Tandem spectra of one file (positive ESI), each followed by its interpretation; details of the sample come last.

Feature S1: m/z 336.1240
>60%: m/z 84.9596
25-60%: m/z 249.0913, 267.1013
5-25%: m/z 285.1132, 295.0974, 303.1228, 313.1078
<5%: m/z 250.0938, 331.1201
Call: Probably not a sample metabolite as such: calcium adduct ion, CaC14H22N3O4+. Confidence 0.66. Retention time: 2.0 min.

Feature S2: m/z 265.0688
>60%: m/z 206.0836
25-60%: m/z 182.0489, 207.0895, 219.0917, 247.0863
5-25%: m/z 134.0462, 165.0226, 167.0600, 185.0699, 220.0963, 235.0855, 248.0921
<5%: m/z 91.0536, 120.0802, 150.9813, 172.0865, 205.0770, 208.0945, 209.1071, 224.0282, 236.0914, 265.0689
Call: Ion formula C12H10N4NaO2+; adduct and structure open. This ion alone may not settle the call. Much of the strong signal is not assigned to this ion. Retention time: 5.1 min.

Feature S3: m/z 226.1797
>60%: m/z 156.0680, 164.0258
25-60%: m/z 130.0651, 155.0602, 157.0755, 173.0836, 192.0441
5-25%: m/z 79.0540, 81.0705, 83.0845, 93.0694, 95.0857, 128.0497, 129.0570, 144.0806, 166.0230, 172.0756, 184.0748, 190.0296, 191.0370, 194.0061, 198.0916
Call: Best ion formula, uncertain: C13H24NO2+. Much of the strong signal is not assigned to this ion. Retention time: 7.7 min.

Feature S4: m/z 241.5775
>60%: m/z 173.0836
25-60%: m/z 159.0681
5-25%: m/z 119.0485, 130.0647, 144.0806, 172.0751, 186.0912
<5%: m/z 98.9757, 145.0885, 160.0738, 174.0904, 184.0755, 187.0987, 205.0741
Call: Unassigned. Retention time: 8.9 min.

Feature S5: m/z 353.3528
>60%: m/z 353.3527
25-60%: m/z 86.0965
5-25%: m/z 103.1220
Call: Ion formula C22H45N2O+; adduct and structure open. Confidence 0.97. Retention time: 11.8 min.
Peaks:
86.0965 C5H12N+
103.1220 C5H15N2+
353.3527 precursor

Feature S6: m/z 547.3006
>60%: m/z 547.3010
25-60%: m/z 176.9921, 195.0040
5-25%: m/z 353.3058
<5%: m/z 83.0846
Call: Ion formula C25H49NaO9P+; adduct and structure open. Likely class: Glycerophospholipids. This ion alone may not settle the call. Confidence 0.96. Retention time: 12.6 min.
Peaks:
83.0846 C6H11+
176.9921 C3H7NaO5P+
353.3058 C22H41O3+
547.3010 precursor

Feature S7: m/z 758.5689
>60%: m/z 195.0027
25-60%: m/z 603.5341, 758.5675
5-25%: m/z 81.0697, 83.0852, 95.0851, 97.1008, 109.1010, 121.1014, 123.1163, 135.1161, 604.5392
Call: Best ion formula, uncertain: C42H81NO8P+. This ion alone may not settle the call. Retention time: 17.2 min.

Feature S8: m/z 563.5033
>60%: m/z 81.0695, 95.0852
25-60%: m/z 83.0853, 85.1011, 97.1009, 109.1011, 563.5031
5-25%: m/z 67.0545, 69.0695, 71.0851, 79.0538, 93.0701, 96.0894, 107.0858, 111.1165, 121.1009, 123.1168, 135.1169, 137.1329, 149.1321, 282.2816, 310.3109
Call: Formula candidates: C36H67O4+ 0.88. Under C36H67O4+: fragment formulas: 149.1321 C11H17+, 137.1329 C10H17+, 135.1169 C10H15+, 123.1168 C9H15+, 121.1009 C9H13+, 111.1165 C8H15+, 109.1011 C8H13+, 107.0858 C8H11+, 97.1009 C7H13+, 95.0852 C7H11+, 93.0701 C7H9+, 85.1011 C6H13+, 83.0853 C6H11+, 81.0695 C6H9+, 79.0538 C6H7+, 71.0851 C5H11+, 69.0695 C5H9+, 67.0545 C5H7+. Retention time: 18.3 min.

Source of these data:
Sample origin: Burkholderia
MS platform: impact
This injection: extract: ethyl acetate; treatment: untreated control; medium: LB; strain: Burkholderia ambifaria H14274; time: 48 h
Title: Burkholderia trimethoprim LB
Tags: Burkholderia, Trimethoprim
